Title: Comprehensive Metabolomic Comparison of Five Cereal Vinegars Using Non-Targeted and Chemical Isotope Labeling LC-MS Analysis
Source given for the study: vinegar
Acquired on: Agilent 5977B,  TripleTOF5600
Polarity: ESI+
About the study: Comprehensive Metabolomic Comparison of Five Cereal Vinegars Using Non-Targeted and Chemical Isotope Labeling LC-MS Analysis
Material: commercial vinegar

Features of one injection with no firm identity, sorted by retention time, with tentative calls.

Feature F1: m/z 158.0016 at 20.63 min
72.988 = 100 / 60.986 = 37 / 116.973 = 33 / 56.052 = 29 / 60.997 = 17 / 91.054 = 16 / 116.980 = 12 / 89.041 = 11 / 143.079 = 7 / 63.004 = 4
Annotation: Likely inorganic or metal-containing ion.

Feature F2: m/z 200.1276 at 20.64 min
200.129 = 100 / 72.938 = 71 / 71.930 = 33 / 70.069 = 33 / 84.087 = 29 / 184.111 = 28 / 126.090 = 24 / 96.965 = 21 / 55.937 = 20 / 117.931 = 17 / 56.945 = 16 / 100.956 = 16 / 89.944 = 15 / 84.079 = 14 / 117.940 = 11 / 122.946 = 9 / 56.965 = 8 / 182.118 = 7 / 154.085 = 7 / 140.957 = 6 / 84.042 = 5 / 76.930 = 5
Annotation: Best ion formula, uncertain: C10H18NO3+. Much of the strong signal is not assigned to this ion.

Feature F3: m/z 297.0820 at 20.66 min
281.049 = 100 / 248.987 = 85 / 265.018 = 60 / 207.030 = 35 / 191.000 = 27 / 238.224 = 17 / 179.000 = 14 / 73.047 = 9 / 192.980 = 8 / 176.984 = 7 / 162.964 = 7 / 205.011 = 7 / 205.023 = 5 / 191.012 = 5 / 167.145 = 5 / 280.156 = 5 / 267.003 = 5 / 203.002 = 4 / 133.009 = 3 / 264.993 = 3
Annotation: Likely siloxane background ion.

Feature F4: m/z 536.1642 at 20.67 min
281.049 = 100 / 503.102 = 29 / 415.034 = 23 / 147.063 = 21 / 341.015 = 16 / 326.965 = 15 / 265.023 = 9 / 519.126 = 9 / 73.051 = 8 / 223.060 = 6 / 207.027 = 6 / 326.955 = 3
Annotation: Likely siloxane background ion.

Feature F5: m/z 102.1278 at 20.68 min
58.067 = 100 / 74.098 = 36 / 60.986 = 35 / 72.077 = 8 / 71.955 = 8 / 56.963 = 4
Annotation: Ion formula C6H16N+; adduct and structure open. This scan alone may not settle the call.

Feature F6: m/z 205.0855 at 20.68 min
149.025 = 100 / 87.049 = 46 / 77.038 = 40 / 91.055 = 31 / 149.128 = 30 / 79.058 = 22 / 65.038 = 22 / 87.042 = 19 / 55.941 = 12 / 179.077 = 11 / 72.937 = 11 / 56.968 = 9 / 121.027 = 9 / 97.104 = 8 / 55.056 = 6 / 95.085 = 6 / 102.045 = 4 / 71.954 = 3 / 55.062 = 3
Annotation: Best ion formula, uncertain: C12H13O3+. Much of the strong signal is not assigned to this ion.

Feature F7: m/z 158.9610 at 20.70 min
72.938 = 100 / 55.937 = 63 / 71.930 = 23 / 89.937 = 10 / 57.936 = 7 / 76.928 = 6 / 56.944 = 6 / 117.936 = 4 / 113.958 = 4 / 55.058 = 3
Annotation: Likely inorganic or metal-containing ion.

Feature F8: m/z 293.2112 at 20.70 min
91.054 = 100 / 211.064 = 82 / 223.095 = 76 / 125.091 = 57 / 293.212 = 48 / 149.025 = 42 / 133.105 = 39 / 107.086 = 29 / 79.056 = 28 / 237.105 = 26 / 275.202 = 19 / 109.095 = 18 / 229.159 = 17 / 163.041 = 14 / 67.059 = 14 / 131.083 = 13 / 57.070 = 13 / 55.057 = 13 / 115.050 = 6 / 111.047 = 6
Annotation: Best ion formula, uncertain: C18H29O3+.

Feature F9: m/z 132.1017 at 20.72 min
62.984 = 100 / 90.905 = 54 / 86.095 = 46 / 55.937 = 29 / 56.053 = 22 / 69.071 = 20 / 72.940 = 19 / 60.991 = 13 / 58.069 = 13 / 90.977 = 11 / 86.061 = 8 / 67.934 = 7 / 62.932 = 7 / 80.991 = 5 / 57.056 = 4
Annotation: Ion formula C6H14NO2+; adduct and structure open. Much of the strong signal is not assigned to this ion.

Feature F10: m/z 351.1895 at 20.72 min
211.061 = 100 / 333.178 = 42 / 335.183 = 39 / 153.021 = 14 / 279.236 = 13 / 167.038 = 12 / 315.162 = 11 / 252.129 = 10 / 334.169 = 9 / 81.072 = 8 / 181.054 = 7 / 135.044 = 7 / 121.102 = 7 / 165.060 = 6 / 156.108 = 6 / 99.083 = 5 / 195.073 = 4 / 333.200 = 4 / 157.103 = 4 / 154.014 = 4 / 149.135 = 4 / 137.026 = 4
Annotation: Best ion formula, uncertain: C18H27N2O5+.

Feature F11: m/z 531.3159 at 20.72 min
263.137 = 100 C14H19N2O3+ / 369.201 = 50 C18H29N2O6+ (loss of C10H14N2) / 531.316 = 25 C28H43N4O6+ (precursor) / 376.215 = 18 / 70.068 = 13 / 86.097 = 9 C5H12N+ / 333.169 = 8 C19H25O5+ (loss of C9H18N4O) / 315.169 = 7 C18H23N2O3+ / 86.104 = 7 / 166.090 = 5 / 269.189 = 5 / 211.068 = 5 C4H11N4O6+ / 463.087 = 4
Annotation: Best ion formula, uncertain: C28H43N4O6+.
Structure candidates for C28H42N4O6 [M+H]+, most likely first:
  CC(C)(C)OC(=O)NCCCCC(C(=O)NC1C2CCC(CC2)C1C(N)=O)N(Cc1ccccc1)C(=O)O: 6%
  CCC(C)C(NC(=O)C(CC(C)C)NC(C)=O)C(=O)NC(Cc1ccccc1)C(=O)N1CCCC1C(=O)O (in silico): 4%
  not listed: 90%

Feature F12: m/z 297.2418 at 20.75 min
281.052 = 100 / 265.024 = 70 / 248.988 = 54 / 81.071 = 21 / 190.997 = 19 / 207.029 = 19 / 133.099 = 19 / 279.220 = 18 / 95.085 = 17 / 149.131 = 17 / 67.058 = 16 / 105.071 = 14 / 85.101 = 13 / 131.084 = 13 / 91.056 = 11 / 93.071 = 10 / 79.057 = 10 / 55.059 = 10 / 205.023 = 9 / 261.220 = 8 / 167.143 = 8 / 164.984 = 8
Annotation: Best ion formula, uncertain: C18H33O3+. Much of the strong signal is not assigned to this ion.

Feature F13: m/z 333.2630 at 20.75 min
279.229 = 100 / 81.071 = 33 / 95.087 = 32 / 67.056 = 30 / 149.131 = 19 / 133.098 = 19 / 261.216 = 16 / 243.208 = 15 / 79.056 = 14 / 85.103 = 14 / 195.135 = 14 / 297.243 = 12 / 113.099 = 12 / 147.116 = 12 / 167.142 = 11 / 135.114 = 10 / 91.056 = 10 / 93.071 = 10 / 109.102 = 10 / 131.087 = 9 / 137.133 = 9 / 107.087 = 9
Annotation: Best ion formula, uncertain: C18H37O5+. Another ion of the same compound would help confirm this.

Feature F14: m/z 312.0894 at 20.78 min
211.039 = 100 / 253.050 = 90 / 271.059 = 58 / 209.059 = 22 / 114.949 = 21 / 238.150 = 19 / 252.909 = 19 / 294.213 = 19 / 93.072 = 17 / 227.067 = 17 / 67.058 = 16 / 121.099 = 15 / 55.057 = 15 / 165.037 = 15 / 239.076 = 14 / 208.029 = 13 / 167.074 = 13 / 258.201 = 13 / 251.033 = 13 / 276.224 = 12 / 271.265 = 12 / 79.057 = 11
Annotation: No formula scored well. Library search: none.

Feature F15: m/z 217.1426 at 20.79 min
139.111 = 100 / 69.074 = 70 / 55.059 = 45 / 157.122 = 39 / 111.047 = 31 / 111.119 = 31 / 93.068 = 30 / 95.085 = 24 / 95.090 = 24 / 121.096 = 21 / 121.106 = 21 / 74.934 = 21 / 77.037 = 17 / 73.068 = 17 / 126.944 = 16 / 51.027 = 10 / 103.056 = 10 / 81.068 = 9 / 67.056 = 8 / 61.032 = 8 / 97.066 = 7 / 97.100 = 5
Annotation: Mass differences fit C2H4O2 to 157.122. Small ions: 97.066 C6H9O+. No formula scored well. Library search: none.
